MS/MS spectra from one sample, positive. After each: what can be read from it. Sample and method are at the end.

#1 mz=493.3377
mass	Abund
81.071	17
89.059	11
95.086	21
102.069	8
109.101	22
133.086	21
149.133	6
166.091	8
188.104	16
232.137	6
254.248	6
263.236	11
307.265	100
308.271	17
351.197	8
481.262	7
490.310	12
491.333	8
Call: Low-mass fragments fit 149.133 C11H17+, 109.101 C8H13+, 95.086 C7H11+. Formula: undetermined. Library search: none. Retention time: 354 s.

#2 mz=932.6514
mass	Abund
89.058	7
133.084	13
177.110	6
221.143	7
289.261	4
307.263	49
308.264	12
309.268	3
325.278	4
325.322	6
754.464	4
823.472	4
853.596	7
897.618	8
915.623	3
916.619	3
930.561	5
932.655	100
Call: Ion formula probably C46H94NO17+. The call may need more than this one scan. Retention time: 355 s.

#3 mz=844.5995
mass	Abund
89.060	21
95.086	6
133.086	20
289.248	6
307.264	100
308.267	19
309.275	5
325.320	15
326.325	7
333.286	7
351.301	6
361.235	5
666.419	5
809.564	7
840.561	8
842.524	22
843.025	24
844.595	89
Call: Low-mass fragments fit 89.060 C4H9O2+. Commonly read as 89.060 (polyethylene glycol unit), though other structures fit. Formula: undetermined. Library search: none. Retention time: 356 s.
